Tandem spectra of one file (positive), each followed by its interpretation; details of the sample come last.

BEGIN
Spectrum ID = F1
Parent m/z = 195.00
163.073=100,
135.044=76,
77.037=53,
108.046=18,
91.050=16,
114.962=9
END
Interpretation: Reads as inorganic or metal-containing ion. This scan alone may not settle the call. Retention time: 3.2 min.

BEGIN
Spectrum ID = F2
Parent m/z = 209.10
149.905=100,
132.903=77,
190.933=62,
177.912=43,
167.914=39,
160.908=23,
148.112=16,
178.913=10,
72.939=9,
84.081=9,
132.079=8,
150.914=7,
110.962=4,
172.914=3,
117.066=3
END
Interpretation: Reads as inorganic or metal-containing ion. Retention time: 3.2 min.

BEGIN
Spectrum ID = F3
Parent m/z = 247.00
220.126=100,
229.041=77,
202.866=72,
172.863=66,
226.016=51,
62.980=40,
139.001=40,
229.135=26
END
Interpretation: Reads as inorganic or metal-containing ion. This scan alone may not settle the call. Retention time: 3.2 min.

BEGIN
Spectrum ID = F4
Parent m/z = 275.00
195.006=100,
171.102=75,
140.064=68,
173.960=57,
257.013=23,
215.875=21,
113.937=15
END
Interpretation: Reads as inorganic or metal-containing ion. This scan alone may not settle the call. Retention time: 3.2 min.

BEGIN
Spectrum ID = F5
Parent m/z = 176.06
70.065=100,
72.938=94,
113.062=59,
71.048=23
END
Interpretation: Reads as inorganic or metal-containing ion. This scan alone may not settle the call. Retention time: 3.2 min.

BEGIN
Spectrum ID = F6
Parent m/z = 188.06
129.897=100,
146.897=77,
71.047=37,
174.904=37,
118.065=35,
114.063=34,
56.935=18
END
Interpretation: Reads as inorganic or metal-containing ion. Retention time: 3.2 min.

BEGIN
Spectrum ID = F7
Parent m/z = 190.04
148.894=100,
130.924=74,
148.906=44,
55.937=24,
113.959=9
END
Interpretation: Reads as inorganic or metal-containing ion. This scan alone may not settle the call. Retention time: 3.2 min.

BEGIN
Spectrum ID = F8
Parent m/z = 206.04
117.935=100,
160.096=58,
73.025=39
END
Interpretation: Reads as siloxane background ion. This scan alone may not settle the call. Retention time: 3.2 min.

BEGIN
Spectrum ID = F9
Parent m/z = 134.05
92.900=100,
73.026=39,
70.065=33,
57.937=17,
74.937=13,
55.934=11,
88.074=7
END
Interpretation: Reads as inorganic or metal-containing ion. This scan alone may not settle the call. Retention time: 3.2 min.

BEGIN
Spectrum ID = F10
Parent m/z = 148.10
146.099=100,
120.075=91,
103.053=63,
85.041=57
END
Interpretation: Reads as inorganic or metal-containing ion. This scan alone may not settle the call. Retention time: 3.3 min.

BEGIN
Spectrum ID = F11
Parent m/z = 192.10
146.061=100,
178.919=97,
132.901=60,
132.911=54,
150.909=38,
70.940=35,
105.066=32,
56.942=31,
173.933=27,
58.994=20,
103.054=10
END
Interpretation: Reads as inorganic or metal-containing ion. This scan alone may not settle the call. Retention time: 3.3 min.

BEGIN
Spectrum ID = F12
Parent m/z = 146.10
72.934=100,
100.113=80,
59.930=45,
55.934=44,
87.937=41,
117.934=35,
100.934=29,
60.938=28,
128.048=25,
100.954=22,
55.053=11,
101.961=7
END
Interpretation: Reads as inorganic or metal-containing ion. This scan alone may not settle the call. Retention time: 3.3 min.

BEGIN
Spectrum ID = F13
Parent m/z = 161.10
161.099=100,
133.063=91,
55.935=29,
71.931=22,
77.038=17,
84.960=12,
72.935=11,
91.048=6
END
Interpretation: Reads as inorganic or metal-containing ion. This scan alone may not settle the call. Retention time: 3.3 min.

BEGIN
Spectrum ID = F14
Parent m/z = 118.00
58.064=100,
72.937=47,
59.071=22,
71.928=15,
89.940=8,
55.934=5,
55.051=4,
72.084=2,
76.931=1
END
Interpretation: Reads as inorganic or metal-containing ion. Retention time: 3.3 min.

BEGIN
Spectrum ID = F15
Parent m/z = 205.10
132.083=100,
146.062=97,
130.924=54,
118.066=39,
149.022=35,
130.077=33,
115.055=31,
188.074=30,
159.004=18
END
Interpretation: Reads as inorganic or metal-containing ion. This scan alone may not settle the call. Retention time: 3.3 min.

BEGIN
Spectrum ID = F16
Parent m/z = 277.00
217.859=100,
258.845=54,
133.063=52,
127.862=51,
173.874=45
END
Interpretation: Reads as inorganic or metal-containing ion. This scan alone may not settle the call. Retention time: 3.3 min.

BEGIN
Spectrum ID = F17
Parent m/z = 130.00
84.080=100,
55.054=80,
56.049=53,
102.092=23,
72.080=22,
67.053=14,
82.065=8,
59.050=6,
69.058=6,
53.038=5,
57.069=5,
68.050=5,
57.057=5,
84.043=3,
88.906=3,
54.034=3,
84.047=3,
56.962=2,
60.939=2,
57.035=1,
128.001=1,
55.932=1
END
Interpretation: Reads as inorganic or metal-containing ion. This scan alone may not settle the call. Retention time: 3.3 min.

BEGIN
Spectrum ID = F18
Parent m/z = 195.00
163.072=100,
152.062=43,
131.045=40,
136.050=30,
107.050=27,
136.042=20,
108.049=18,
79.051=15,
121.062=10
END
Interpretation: Reads as inorganic or metal-containing ion. This scan alone may not settle the call. Retention time: 3.3 min.

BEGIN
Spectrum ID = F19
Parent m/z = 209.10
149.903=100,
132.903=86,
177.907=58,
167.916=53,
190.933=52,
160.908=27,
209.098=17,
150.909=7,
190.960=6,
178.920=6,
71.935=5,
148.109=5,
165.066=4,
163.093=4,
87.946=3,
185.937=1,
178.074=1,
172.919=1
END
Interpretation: Reads as inorganic or metal-containing ion. Retention time: 3.3 min.

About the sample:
Organism or sample type: Mus musculus
Instrument: ABI Sciex 5600 TripleTOF
Material: serum
Genotype: wild type
Treatment: none (chow diet)
Sample: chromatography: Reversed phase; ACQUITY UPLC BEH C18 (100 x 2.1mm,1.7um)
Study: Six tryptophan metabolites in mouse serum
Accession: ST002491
